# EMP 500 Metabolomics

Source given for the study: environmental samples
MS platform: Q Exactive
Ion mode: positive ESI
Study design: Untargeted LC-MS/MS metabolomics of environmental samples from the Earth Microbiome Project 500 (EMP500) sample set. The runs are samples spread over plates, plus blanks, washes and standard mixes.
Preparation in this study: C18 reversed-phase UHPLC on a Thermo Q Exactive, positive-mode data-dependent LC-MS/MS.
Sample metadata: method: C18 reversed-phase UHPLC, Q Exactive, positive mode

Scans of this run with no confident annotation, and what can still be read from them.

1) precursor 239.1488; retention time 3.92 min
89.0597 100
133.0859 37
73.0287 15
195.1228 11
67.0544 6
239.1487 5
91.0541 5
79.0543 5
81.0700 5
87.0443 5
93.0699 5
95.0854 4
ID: Likely pentaethylene glycol, OCCOCCOCCOCCOCCO (C10H22O6, [M+H]+). Likely class: Organooxygen compounds. Estimated probability 0.85.
Assigned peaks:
239.1487 precursor
195.1228 C8H19O5+
133.0859 C6H13O3+ from *CCOCCOCCO
95.0854 C7H11+
93.0699 C7H9+
91.0541 C7H7+
89.0597 C4H9O2+ from *CCOCCO
87.0443 C4H7O2+
81.0700 C6H9+
79.0543 C6H7+
73.0287 C3H5O2+
67.0544 C5H7+
Candidates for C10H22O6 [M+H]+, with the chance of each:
pentaethylene glycol, OCCOCCOCCOCCOCCO 0.85
something else 0.15

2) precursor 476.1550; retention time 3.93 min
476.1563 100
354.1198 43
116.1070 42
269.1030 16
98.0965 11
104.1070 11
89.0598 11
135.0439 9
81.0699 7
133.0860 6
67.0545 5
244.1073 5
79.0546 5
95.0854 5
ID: Tentatively clathridine B, CN1C(=O)NC(=Nc2nc(Cc3ccc4c(c3)OCO4)c(Cc3ccc4c(c3)OCO4)n2C)C1=O or a related isomer (C24H21N5O6, [M+H]+). Likely class: Carboxylic acids and derivatives. Estimated probability 0.51.
Assigned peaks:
476.1563 precursor
354.1198 C17H16N5O4+
244.1073 C13H14N3O2+
135.0439 C8H7O2+
98.0965 C6H12N+
95.0854 C7H11+
81.0699 C6H9+
79.0546 C6H7+
67.0545 C5H7+
Candidates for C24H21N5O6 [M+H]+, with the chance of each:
clathridine B, CN1C(=O)NC(=Nc2nc(Cc3ccc4c(c3)OCO4)c(Cc3ccc4c(c3)OCO4)n2C)C1=O 0.37
something else 0.63

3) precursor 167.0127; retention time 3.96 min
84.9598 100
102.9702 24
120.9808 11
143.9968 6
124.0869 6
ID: Likely inorganic or metal-containing ion. Estimated probability 0.80.

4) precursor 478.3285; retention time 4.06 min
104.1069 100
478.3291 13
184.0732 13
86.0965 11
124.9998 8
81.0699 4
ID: Probably LPC O-16:2, C24H48NO6P, as [M+H]+. Estimated probability 0.79.
Assigned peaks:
478.3291 precursor
184.0732 C5H15NO4P+
124.9998 C2H6O4P+
104.1069 C5H14NO+
86.0965 C5H12N+
81.0699 C6H9+

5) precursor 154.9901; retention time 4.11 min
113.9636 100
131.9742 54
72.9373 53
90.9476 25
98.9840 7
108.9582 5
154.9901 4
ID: Likely inorganic or metal-containing ion. Estimated probability 0.80.

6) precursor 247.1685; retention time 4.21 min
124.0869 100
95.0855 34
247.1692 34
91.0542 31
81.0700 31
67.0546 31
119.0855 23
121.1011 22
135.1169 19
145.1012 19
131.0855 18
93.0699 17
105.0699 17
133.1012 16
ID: Composition C16H23O2+; not identified further. Estimated probability 1.00.
Assigned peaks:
247.1692 precursor
145.1012 C11H13+
135.1169 C10H15+
133.1012 C10H13+
131.0855 C10H11+
121.1011 C9H13+
119.0855 C9H11+
105.0699 C8H9+
95.0855 C7H11+
93.0699 C7H9+
91.0542 C7H7+
81.0700 C6H9+
67.0546 C5H7+

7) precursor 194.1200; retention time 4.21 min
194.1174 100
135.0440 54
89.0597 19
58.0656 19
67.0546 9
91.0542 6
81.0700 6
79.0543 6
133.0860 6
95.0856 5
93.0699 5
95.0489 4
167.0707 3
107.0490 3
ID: Ion C11H16NO2+, likely [M+H]+ of C11H15NO2; structure open. Estimated probability 0.77.
Assigned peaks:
194.1174 precursor
135.0440 C8H7O2+
107.0490 C7H7O+
95.0856 C7H11+
95.0489 C6H7O+
93.0699 C7H9+
91.0542 C7H7+
81.0700 C6H9+
79.0543 C6H7+
67.0546 C5H7+
58.0656 C3H8N+
Candidates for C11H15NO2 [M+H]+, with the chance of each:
Butyl 4-aminobenzoate, CCCCOC(=O)c1ccc(N)cc1 0.20
pentyl pyridine-4-carboxylate, CCCCCOC(=O)c1ccncc1 0.04
something else 0.76

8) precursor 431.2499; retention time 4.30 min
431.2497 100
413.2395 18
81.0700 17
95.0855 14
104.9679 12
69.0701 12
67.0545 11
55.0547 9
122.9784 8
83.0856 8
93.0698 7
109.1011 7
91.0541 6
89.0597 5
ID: Candidate ion formulas, none certain: C19H35N4O7+ 0.39. Precursor loses H2O to 413.2395. Small ions: 109.1011 C8H13+, 95.0855 C7H11+, 93.0698 C7H9+, 91.0541 C7H7+, 89.0597 C4H9O2+, 83.0856 C6H11+, 81.0700 C6H9+, 69.0701 C5H9+, 67.0545 C5H7+, 55.0547 C4H7+. Often a marker: 91.0541 (benzyl or tropylium), 89.0597 (polyethylene glycol unit); isomers are possible.
